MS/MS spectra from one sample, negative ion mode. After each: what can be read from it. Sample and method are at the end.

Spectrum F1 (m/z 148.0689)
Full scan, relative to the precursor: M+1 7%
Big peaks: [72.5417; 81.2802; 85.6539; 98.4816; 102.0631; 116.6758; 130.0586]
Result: Ion formula probably C6H11O4-. The selected precursor is its M+1 isotope peak. tR 50 s. CE 57.

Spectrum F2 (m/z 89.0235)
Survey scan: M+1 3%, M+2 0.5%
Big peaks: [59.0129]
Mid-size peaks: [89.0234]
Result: Ion formula probably C3H5O3-. Estimated probability 0.54. tR 44 s. CE 57.
Candidates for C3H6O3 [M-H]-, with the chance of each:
- 3-hydroxypropionic acid, O=C(O)CCO (0.18)
- Methoxyacetic acid, COCC(=O)O (0.04)
- something else (0.78)
Peak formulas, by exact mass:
- 59.0129 C2H3O2- loss of CH2O
- 89.0234 C3H5O3- precursor

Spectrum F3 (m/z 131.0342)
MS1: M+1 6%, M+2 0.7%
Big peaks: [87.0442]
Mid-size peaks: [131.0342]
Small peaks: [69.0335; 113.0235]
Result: Tentatively Glutaric acid, O=C(O)CCCC(=O)O (C5H8O4, [M-H]-). Estimated probability 0.65. tR 46 s. CE 57.
Candidates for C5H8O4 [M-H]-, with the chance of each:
- Glutaric acid, O=C(O)CCCC(=O)O (0.65)
- Methylsuccinic acid, CC(CC(=O)O)C(=O)O (0.04)
- 2-hydroxy-2-methyl-3-oxobutanoic acid, CC(=O)C(C)(O)C(=O)O (0.03)
- something else (0.28)
Peak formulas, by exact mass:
- 69.0335 C4H5O- loss of CH2O3
- 87.0442 C4H7O2- loss of CO2
- 113.0235 C5H5O3- loss of H2O
- 131.0342 C5H7O4- precursor

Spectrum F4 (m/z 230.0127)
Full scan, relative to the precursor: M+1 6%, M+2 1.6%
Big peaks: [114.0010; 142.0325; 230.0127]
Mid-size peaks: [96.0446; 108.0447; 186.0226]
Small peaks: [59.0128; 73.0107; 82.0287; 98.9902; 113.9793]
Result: Tentatively O=C(O)C1CSC2(C(=O)O)CCC(=O)N12 (C8H9NO5S, [M-H]-). Class: Carboxylic acids and derivatives. Estimated probability 0.54. tR 47 s. CE 57.
Candidates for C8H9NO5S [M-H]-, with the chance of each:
- O=C(O)C1CSC2(C(=O)O)CCC(=O)N12 (0.54)
- something else (0.46)
Peak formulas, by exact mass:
- 59.0128 C2H3O2-
- 73.0107 C3H5S-
- 82.0287 C4H4NO-
- 96.0446 C5H6NO-
- 98.9902 C4H3OS-
- 108.0447 C6H6NO-
- 114.0010 C4H4NOS-
- 142.0325 C6H8NOS- loss of C2O4
- 186.0226 C7H8NO3S- loss of CO2
- 230.0127 C8H8NO5S- precursor

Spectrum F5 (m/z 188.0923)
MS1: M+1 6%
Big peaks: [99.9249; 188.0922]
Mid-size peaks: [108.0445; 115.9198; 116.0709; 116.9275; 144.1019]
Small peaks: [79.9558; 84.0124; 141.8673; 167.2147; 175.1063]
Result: Likely formula C8H15NO4 ([M-H]-, ion C8H14NO4-). tR 49 s. CE 57.

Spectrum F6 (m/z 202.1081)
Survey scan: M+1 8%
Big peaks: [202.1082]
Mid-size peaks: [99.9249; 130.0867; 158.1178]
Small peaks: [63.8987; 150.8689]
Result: Likely formula C9H17NO4 ([M-H]-, ion C9H16NO4-). Class: Carboxylic acids and derivatives. Estimated probability 0.89. tR 46 s. CE 57.
Candidates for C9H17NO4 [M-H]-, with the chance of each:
- N-Lactoyl-leucine (N-Lac-Leu), CC(C)CC(NC(=O)C(C)O)C(=O)O (0.14)
- 3-[2-carboxyethyl(propyl)amino]propanoic acid, CCCN(CCC(=O)O)CCC(=O)O (0.04)
- something else (0.82)
Peak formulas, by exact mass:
- 130.0867 C6H12NO2- loss of C3H4O2
- 158.1178 C8H16NO2- loss of CO2
- 202.1082 C9H16NO4- precursor

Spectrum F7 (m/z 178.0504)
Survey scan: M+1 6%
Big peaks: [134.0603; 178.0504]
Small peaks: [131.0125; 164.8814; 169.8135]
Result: Ion formula probably C9H8NO3-. Estimated probability 0.54. tR 47 s. CE 57.
Candidates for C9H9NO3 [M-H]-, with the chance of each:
- 4-Acetamidobenzoic acid, CC(=O)Nc1ccc(C(=O)O)cc1 (0.36)
- something else (0.64)
Peak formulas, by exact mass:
- 134.0603 C8H8NO- loss of CO2
- 178.0504 C9H8NO3- precursor

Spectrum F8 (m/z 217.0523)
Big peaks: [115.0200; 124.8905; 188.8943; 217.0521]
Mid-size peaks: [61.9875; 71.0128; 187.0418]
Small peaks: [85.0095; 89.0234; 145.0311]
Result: No confident match or formula. The spectrum may be mixed. tR 44 s. CE 57.

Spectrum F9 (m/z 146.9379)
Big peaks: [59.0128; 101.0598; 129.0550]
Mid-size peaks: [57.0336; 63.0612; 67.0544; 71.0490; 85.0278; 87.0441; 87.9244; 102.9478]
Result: Reads as inorganic or metal-containing ion. A better scan would help confirm this. Estimated probability 0.78. The spectrum may be mixed. tR 51 s. CE 57.

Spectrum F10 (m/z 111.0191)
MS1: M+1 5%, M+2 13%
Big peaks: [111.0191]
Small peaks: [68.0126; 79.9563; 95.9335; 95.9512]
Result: Ion formula probably C4H3N2O2-. tR 47 s. CE 57.

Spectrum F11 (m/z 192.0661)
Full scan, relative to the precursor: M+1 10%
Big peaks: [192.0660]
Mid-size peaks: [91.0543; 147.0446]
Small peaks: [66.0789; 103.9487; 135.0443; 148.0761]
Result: [M-H]- of C10H11NO3, probably N-Formyl-phenylalanine, O=CNC(Cc1ccccc1)C(=O)O. Class: Carboxylic acids and derivatives. Estimated probability 0.79. tR 48 s. CE 57.
Candidates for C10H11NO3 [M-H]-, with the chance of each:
- N-Formyl-phenylalanine, O=CNC(Cc1ccccc1)C(=O)O (0.79)
- something else (0.21)
Peak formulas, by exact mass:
- 91.0543 C7H7- (piece *Cc1ccccc1)
- 135.0443 C8H7O2- loss of C2H3NO
- 147.0446 C9H7O2- loss of CH3NO
- 148.0761 C9H10NO- loss of CO2
- 192.0660 C10H10NO3- precursor

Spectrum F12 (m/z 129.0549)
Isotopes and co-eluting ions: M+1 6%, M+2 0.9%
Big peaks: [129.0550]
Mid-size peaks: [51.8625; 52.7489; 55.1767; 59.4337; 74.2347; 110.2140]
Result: Ion formula probably C6H9O3-. A better scan would help confirm this. Some main peaks are unassigned, so the spectrum may be mixed. tR 45 s. CE 57.

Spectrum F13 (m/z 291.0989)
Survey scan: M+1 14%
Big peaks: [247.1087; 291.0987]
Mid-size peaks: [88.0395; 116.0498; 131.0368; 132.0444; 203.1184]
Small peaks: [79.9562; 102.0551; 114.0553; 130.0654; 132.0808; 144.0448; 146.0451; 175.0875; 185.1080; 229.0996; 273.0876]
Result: Ion formula probably C14H15N2O5-. Estimated probability 0.56. tR 49 s. CE 57.
Peak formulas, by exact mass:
- 88.0395 C3H6NO2-
- 102.0551 C4H8NO2-
- 114.0553 C5H8NO2-
- 116.0498 C8H6N-
- 130.0654 C9H8N-
- 132.0444 C8H6NO-
- 132.0808 C9H10N-
- 144.0448 C9H6NO-
- 146.0451 C5H8NO4-
- 175.0875 C10H11N2O-
- 185.1080 C12H13N2-
- 203.1184 C12H15N2O- loss of C2O4
- 247.1087 C13H15N2O3- loss of CO2
- 273.0876 C14H13N2O4- loss of H2O
- 291.0987 C14H15N2O5- precursor

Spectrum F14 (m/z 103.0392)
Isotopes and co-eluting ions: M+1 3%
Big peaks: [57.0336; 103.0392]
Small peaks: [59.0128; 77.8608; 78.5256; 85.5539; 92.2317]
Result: Ion formula C4H7O3-; adduct and structure open. Estimated probability 1.00. tR 45 s. CE 57.
Peak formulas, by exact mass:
- 57.0336 C3H5O- loss of CH2O2
- 59.0128 C2H3O2- loss of C2H4O
- 103.0392 C4H7O3- precursor

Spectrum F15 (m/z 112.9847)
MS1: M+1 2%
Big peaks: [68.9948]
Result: [M-H]- of C2HF3O2, probably Trifluoroacetic acid, O=C(O)C(F)(F)F. Class: Carboxylic acids and derivatives. A better scan would help confirm this. Estimated probability 0.77. tR 47 s. CE 57.
Candidates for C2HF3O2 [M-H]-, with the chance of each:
- Trifluoroacetic acid, O=C(O)C(F)(F)F (0.77)
- something else (0.23)
Peak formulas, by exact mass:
- 68.9948 CF3- loss of CO2

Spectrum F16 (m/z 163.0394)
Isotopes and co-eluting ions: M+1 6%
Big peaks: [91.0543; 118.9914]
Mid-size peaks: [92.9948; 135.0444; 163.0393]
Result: Likely formula C9H8O3 ([M-H]-, ion C9H7O3-). Estimated probability 0.78. tR 46 s. CE 57.
Candidates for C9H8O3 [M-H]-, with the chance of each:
- Phenylpyruvic acid, O=C(O)C(=O)Cc1ccccc1 (0.14)
- 3-ethenyl-4-[(Z)-prop-1-enyl]furan-2,5-dione, C=CC1=C(C=CC)C(=O)OC1=O (0.03)
- something else (0.83)
Peak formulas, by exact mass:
- 91.0543 C7H7- loss of C2O3
- 135.0444 C8H7O2- loss of CO
- 163.0393 C9H7O3- precursor

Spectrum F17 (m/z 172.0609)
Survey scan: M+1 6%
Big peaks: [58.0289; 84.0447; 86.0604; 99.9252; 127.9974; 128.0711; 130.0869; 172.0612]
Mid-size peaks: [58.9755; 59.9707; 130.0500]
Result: Likely formula C7H11NO4 ([M-H]-, ion C7H10NO4-). Estimated probability 0.97. tR 45 s. CE 57.
Candidates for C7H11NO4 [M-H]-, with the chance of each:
- 2-acetamido-5-oxopentanoic acid, CC(=O)NC(CCC=O)C(=O)O (0.19)
- CC(=O)C(=O)NCCCC(=O)O (in silico) (0.05)
- something else (0.76)
Peak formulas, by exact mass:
- 58.0289 C2H4NO-
- 84.0447 C4H6NO- loss of C3H4O3
- 86.0604 C4H8NO- loss of C3H2O3
- 127.9974 C4H2NO4- loss of C3H8
- 128.0711 C6H10NO2- loss of CO2
- 130.0500 C5H8NO3- loss of C2H2O
- 172.0612 C7H10NO4- precursor

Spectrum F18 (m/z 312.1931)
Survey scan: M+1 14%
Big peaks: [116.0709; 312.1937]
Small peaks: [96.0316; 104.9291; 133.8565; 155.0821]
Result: Ion formula probably C15H26N3O4-. A better scan would help confirm this. Estimated probability 0.79. tR 46 s. CE 57.
Candidates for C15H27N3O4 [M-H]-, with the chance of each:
- CC(C)C(NC(=O)CCCCCC1NC(=O)NC1C)C(=O)O (in silico) (0.05)
- Pro-Val-Val, CC(C)C(NC(=O)C(NC(=O)C1CCCN1)C(C)C)C(=O)O (0.05)
- Val-Pro-Val, CC(C)C(N)C(=O)N1CCCC1C(=O)NC(C(=O)O)C(C)C (0.04)
- something else (0.86)
Peak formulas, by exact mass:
- 116.0709 C5H10NO2-
- 155.0821 C7H11N2O2-
- 312.1937 C15H26N3O4- precursor

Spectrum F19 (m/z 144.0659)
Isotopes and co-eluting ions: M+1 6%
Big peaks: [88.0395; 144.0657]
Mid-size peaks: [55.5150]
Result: Likely formula C6H11NO3 ([M-H]-, ion C6H10NO3-). A better scan would help confirm this. Estimated probability 0.83. tR 48 s. CE 57.
Candidates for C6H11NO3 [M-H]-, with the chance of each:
- N-Propionylalanine, CCC(=O)NC(C)C(=O)O (0.07)
- 3,4-dihydroxy-3,5-dimethylpyrrolidin-2-one, CC1NC(=O)C(C)(O)C1O (0.04)
- something else (0.89)
Peak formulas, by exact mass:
- 88.0395 C3H6NO2- loss of C3H4O
- 144.0657 C6H10NO3- precursor

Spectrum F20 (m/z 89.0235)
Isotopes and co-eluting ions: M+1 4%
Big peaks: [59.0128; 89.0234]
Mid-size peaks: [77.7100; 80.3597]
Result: Ion formula probably C3H5O3-. Possibly formed in the source. Estimated probability 0.85. tR 49 s. CE 57.
Peak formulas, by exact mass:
- 59.0128 C2H3O2- loss of CH2O
- 89.0234 C3H5O3- precursor

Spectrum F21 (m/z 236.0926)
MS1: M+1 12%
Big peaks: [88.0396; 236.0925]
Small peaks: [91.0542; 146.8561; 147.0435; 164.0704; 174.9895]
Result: [M-H]- of C12H15NO4; probably N-lactoyl-phenylalanine, CC(O)C(=O)NC(Cc1ccccc1)C(=O)O or a near isomer. Class: Carboxylic acids and derivatives. Estimated probability 0.73. tR 48 s. CE 57.
Candidates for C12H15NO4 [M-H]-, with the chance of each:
- N-lactoyl-phenylalanine, CC(O)C(=O)NC(Cc1ccccc1)C(=O)O (0.48)
- 1-carboxyethylphenylalanine, CC(NC(Cc1ccccc1)C(=O)O)C(=O)O (0.11)
- 2-[(2-methoxyacetyl)amino]-3-phenylpropanoic acid, COCC(=O)NC(Cc1ccccc1)C(=O)O (0.03)
- something else (0.38)
Peak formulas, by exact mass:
- 88.0396 C3H6NO2-
- 91.0542 C7H7-
- 147.0435 C9H7O2- loss of C3H7NO2
- 164.0704 C9H10NO2- loss of C3H4O2
- 236.0925 C12H14NO4- precursor

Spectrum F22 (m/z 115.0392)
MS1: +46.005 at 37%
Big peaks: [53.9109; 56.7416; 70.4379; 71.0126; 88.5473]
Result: Ion formula C5H7O3-; adduct and structure open. A better scan would help confirm this. Some main peaks are unassigned, so the spectrum may be mixed. tR 51 s. CE 57.

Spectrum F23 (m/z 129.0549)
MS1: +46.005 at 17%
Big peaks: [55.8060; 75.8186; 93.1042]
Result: Ion formula probably C6H9O3-. A better scan would help confirm this. Some main peaks are unassigned, so the spectrum may be mixed. tR 50 s. CE 57.

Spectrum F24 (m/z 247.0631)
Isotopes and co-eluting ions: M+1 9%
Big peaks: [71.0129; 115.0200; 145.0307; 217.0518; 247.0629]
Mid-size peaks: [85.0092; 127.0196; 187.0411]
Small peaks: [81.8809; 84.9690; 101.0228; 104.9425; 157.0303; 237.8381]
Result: Precursor loses CH2O to 217.0518, C2H4O2 to 187.0411, C5H8O4 to 115.0200, C6H10O5 to 85.0092. tR 45 s. CE 57.

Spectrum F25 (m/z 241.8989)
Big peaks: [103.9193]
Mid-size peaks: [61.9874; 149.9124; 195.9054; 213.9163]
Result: Reads as inorganic or metal-containing ion. Estimated probability 0.80. tR 44 s. CE 57.

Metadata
Instrument: Thermo Q Exactive HF hybrid Orbitrap
Run details: run type: pooled QC; factor: Pool; material: Media; sample source: bacterial growth media; chromatography: HILIC; ACQUITY UPLC BEH Amide (150 x 2.1mm,1.7um)
Study: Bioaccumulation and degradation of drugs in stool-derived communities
